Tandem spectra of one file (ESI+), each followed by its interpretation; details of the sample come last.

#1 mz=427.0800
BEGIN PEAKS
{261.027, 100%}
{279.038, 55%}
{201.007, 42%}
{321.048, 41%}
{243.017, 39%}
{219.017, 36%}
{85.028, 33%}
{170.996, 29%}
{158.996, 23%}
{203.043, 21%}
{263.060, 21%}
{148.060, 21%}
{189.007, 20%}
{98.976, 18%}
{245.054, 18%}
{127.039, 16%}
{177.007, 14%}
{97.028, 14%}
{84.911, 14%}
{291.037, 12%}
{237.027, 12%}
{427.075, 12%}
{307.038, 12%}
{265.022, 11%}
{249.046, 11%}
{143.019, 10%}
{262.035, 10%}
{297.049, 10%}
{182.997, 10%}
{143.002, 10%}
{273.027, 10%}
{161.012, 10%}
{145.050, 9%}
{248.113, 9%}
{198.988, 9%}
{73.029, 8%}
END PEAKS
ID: Fragments with one fitting formula: 85.028 C4H5O2+, 73.029 C3H5O2+. Formula candidates: C17H19N2O9S+ (96% of fragment height). Eluted at 17 s.

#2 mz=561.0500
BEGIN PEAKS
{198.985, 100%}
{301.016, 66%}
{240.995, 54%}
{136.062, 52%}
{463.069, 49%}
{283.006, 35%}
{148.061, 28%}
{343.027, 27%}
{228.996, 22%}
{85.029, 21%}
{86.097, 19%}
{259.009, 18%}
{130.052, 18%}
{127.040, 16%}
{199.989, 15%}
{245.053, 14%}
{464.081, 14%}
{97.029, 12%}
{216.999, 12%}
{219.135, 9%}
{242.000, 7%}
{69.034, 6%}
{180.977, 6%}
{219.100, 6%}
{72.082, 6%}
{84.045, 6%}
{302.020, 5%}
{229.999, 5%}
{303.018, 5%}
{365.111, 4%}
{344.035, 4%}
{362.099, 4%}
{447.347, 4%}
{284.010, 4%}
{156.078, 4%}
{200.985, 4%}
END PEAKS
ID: Fragments with one fitting formula: 97.029 C5H5O2+, 86.097 C5H12N+, 85.029 C4H5O2+, 84.045 C4H6NO+, 72.082 C4H10N+. Often a marker: 86.097 (leucine or isoleucine immonium); isomers are possible. Eluted at 19 s.

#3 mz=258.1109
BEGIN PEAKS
{84.081, 100%} = C5H10N+
{213.123, 45%}
{104.107, 39%} = C5H14NO+
{130.050, 36%} = C5H8NO3+
{147.076, 26%}
{86.096, 22%} = C5H12N+
{84.044, 21%} = C4H6NO+
{130.086, 13%} = C6H12NO2+
{97.028, 13%} = C5H5O2+
{111.044, 13%} = C6H7O2+
{70.065, 12%} = C4H8N+
{126.056, 11%}
{116.071, 11%} = C5H10NO2+
{146.027, 10%}
{195.116, 9%}
{129.102, 9%}
{85.029, 8%} = C4H5O2+
{258.109, 7%} = C8H21NO6P+ (precursor)
{112.051, 7%}
{128.071, 7%} = C6H10NO2+
{112.039, 6%} = C5H6NO2+
{240.090, 5%}
{87.044, 5%} = C4H7O2+
{214.110, 5%}
{147.113, 5%}
{194.120, 4%}
{196.097, 4%}
{241.158, 4%}
{142.088, 4%}
{116.107, 4%} = C6H14NO+
{234.990, 4%}
{127.061, 4%}
{144.102, 4%}
{102.055, 4%}
{126.067, 4%}
{83.049, 4%}
END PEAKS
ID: Ion formula probably C8H21NO6P+. This scan alone may not settle the call. Eluted at 20 s.

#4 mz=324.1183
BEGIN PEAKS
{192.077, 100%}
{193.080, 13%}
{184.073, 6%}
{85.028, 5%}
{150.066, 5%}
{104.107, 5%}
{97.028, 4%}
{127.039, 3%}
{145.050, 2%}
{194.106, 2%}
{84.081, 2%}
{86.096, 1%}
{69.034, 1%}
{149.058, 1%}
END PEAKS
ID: Neutral losses: C5H8O4 to 192.077. Formula candidates: C14H18N3O6+ (100% of fragment height). The first would be C14H17N3O6 as [M+H]+. Assuming C14H18N3O6+: peaks explained: 192.077 C9H10N3O2+, 150.066 C7H8N3O+, 85.028 C4H5O2+. Eluted at 24 s.

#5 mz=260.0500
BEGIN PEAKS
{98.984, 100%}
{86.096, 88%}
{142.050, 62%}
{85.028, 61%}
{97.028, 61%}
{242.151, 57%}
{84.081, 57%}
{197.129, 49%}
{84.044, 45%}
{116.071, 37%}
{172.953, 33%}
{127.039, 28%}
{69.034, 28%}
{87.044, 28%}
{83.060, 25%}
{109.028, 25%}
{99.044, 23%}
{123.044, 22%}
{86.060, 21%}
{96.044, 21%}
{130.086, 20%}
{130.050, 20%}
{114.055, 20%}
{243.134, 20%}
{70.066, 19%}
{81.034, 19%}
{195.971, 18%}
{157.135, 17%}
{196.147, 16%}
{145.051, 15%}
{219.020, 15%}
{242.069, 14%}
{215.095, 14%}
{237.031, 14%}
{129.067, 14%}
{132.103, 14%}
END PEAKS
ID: Fragments with one fitting formula: 130.050 C5H8NO3+. Eluted at 25 s.

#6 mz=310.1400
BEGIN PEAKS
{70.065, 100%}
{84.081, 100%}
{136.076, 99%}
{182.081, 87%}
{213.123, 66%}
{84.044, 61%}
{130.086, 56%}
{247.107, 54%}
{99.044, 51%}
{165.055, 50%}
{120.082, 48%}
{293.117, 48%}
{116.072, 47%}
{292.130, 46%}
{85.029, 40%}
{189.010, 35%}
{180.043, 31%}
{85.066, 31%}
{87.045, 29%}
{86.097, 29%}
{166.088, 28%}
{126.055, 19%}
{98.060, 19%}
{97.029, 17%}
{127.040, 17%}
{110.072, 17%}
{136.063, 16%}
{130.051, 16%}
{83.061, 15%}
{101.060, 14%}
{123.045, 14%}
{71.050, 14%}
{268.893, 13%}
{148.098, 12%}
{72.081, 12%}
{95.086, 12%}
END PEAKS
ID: Neutral losses: H2O to 292.130. Formula candidates: C14H20N3O5+ (91% of fragment height); C12H25NO6P+ (96% of fragment height). The first would be C14H19N3O5 as [M+H]+. Assuming C14H20N3O5+: assigned ions: 292.130 C14H18N3O4+, 247.107 C13H15N2O3+, 213.123 C10H17N2O3+, 182.081 C9H12NO3+, 165.055 C9H9O3+, 148.098 C6H14NO3+, 136.076 C8H10NO+, 130.086 C6H12NO2+, 130.051 C5H8NO3+, 127.040 C6H7O3+, 126.055 C6H8NO2+, 123.045 C7H7O2+, 120.082 C8H10N+, 116.072 C5H10NO2+, 101.060 C5H9O2+, 99.044 C5H7O2+, 98.060 C5H8NO+, 97.029 C5H5O2+, 95.086 C7H11+, 87.045 C4H7O2+, 86.097 C5H12N+, 85.066 C5H9O+, 85.029 C4H5O2+, 84.081 C5H10N+, 84.044 C4H6NO+, 83.061 C4H7N2+, 72.081 C4H10N+, 71.050 C4H7O+, 70.065 C4H8N+. Eluted at 26 s.

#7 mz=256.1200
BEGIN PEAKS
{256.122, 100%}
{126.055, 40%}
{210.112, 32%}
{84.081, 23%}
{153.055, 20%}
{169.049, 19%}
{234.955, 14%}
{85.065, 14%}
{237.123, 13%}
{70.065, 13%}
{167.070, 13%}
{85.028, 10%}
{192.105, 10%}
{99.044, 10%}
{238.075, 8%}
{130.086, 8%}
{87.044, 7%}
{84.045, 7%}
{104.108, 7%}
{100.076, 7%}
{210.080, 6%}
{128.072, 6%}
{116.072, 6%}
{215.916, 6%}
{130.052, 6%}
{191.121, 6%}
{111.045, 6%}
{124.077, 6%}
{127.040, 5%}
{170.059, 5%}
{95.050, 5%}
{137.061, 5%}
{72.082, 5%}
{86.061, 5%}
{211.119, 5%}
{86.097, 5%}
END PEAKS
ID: Neutral losses: C2H6O to 210.080, CH2O2 + H2O to 192.105, C5H8O4 to 124.077. Fragments with one fitting formula: 124.077 C7H10NO+, 116.072 C5H10NO2+, 111.045 C6H7O2+, 104.108 C5H14NO+, 95.050 C6H7O+, 87.044 C4H7O2+, 86.097 C5H12N+, 86.061 C4H8NO+, 85.028 C4H5O2+, 84.081 C5H10N+, 84.045 C4H6NO+, 72.082 C4H10N+, 70.065 C4H8N+. Often a marker: 104.108 (choline), 84.081 (lysine or pipecolate immonium), 84.045 (glutamate or glutamine fragment); isomers are possible. Eluted at 28 s.

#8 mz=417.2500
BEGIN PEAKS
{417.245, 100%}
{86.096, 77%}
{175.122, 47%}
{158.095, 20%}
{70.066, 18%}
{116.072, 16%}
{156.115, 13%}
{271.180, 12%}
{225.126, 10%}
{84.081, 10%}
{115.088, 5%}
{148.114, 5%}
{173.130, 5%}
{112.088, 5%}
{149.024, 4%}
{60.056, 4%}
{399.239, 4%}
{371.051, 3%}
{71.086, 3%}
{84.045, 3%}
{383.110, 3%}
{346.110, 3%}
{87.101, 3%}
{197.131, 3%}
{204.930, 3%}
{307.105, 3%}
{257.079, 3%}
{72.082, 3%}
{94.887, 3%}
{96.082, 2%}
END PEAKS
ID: Fragments with one fitting formula: 116.072 C5H10NO2+, 115.088 C5H11N2O+, 86.096 C5H12N+, 84.081 C5H10N+, 70.066 C4H8N+. Often a marker: 86.096 (leucine or isoleucine immonium), 70.066 (proline immonium); isomers are possible. Formula candidates: C22H33N4O4+ (91% of fragment height). Eluted at 36 s.

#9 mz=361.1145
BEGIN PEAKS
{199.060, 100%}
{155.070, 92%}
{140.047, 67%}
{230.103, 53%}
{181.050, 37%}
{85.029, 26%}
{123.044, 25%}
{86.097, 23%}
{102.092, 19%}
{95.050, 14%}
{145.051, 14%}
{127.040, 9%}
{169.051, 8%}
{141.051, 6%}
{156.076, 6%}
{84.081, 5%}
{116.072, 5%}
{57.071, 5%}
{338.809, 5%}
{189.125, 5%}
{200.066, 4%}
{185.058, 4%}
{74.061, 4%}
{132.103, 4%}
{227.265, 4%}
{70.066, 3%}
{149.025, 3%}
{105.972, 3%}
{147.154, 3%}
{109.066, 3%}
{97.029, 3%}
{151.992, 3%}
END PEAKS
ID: Neutral losses: C6H10O5 to 199.060, C6H12O6 to 181.050. Fragments with one fitting formula: 116.072 C5H10NO2+, 102.092 C5H12NO+, 86.097 C5H12N+, 85.029 C4H5O2+, 84.081 C5H10N+, 57.071 C4H9+. Often a marker: 86.097 (leucine or isoleucine immonium); isomers are possible. Formula candidates: C16H17N4O6+ (98% of fragment height). Eluted at 45 s.

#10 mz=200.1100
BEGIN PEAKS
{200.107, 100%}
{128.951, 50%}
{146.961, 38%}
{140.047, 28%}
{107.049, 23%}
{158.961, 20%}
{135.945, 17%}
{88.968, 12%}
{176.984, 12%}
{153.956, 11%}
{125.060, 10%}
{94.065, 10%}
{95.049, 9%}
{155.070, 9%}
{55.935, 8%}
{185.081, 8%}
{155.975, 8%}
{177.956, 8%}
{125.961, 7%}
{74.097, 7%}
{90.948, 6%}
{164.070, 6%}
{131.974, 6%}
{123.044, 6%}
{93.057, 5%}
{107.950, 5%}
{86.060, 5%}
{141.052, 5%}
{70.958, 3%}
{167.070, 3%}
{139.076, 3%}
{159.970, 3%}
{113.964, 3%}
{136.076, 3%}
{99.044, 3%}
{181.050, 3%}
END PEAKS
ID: Fragments with one fitting formula: 94.065 C6H8N+, 86.060 C4H8NO+, 74.097 C4H12N+. Eluted at 45 s.

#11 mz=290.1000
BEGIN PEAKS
{126.055, 100%} = C6H8NO2+
{139.039, 89%} = C7H7O3+
{123.044, 84%} = C7H7O2+
{165.055, 30%} = C9H9O3+
{147.044, 29%} = C9H7O2+
{290.104, 28%} = C15H16NO5+ (precursor)
{125.097, 26%}
{268.895, 20%}
{267.887, 18%}
{119.050, 18%} = C8H7O+
{123.082, 17%}
{161.061, 14%}
{143.108, 9%}
{137.061, 8%}
{97.029, 7%} = C5H5O2+
{87.045, 7%} = C4H7O2+
{205.099, 7%}
{166.060, 7%}
{207.068, 7%}
{84.081, 6%} = C5H10N+
{237.116, 6%}
{107.087, 6%} = C8H11+
{183.103, 6%}
{217.077, 6%}
{127.040, 6%} = C6H7O3+
{85.029, 6%} = C4H5O2+
{99.044, 5%} = C5H7O2+
{132.067, 5%}
{155.108, 5%}
{140.044, 5%}
{147.036, 4%}
{90.948, 4%}
{71.050, 4%} = C4H7O+
{121.161, 4%}
{285.028, 4%}
{221.071, 4%}
END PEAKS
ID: Ion formula probably C15H16NO5+. Eluted at 50 s.

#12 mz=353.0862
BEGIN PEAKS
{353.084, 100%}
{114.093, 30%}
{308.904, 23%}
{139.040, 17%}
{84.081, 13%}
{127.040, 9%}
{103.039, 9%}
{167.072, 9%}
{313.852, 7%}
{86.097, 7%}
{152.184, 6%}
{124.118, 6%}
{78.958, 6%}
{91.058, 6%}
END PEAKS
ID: Fragments with one fitting formula: 114.093 C6H12NO+, 103.039 C4H7O3+, 86.097 C5H12N+, 84.081 C5H10N+. Often a marker: 86.097 (leucine or isoleucine immonium), 84.081 (lysine or pipecolate immonium); isomers are possible. Eluted at 57 s.

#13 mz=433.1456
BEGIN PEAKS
{181.049, 100%} = C9H9O4+
{303.085, 59%} = C16H15O6+
{151.039, 31%} = C8H7O3+
{433.148, 21%} = C22H25O9+ (precursor)
{123.044, 16%} = C7H7O2+
{139.041, 13%}
{182.055, 5%}
{165.056, 4%}
{193.053, 4%}
{178.124, 4%}
{147.045, 3%}
{418.709, 3%}
{84.081, 3%}
{285.079, 2%}
{234.791, 2%}
{123.944, 2%}
{163.040, 2%}
{72.082, 2%}
{67.087, 2%}
{63.984, 2%}
END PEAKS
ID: Ion formula probably C22H25O9+. Eluted at 60 s.

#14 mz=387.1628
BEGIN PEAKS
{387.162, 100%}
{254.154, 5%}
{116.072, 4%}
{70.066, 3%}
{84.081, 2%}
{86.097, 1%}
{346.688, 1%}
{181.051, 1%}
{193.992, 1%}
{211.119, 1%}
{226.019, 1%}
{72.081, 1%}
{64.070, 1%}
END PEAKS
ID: Fragments with one fitting formula: 116.072 C5H10NO2+, 86.097 C5H12N+, 84.081 C5H10N+, 72.081 C4H10N+, 70.066 C4H8N+. Often a marker: 86.097 (leucine or isoleucine immonium), 84.081 (lysine or pipecolate immonium), 70.066 (proline immonium); isomers are possible. Eluted at 85 s.

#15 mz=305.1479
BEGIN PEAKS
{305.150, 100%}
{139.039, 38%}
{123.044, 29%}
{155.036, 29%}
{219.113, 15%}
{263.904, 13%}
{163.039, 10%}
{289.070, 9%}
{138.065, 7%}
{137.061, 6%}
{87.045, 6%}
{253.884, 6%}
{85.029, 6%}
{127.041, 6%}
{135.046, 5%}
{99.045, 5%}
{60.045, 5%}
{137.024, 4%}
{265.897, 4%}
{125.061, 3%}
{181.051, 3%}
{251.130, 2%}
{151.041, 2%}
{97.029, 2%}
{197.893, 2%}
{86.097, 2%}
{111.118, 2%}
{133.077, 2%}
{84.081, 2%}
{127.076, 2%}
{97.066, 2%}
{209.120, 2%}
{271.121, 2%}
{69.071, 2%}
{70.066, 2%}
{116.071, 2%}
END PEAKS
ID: Fragments with one fitting formula: 125.061 C7H9O2+, 111.118 C8H15+, 97.029 C5H5O2+, 87.045 C4H7O2+, 86.097 C5H12N+, 85.029 C4H5O2+, 60.045 C2H6NO+. Eluted at 86 s.

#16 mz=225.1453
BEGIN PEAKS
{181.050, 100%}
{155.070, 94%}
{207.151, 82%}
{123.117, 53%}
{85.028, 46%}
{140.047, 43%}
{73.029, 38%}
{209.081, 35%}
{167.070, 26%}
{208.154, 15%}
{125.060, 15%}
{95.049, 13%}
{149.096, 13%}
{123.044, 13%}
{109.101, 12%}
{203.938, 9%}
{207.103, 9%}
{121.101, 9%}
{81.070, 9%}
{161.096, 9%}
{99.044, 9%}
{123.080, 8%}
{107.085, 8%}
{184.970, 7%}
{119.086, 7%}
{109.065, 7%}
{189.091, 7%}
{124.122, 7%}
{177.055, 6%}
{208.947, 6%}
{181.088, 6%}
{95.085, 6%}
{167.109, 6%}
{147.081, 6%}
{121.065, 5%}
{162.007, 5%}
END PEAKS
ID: Fragments with one fitting formula: 73.029 C3H5O2+. Eluted at 108 s.

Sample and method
Organism or sample type: Homo sapiens
Mass spectrometer: Q Exactive
Preparation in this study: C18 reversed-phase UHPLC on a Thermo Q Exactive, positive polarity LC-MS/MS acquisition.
Study design: Untargeted metabolomics of human plasma and stool samples to study the effect of sleep and circadian disruption. Runs include plasma and stool samples plus solvent blanks, methanol QC and standard mix runs.
Run details: material: feces; method: C18 RP-UHPLC, positive mode, Q Exactive
Title: ONR HumanStudy
Repository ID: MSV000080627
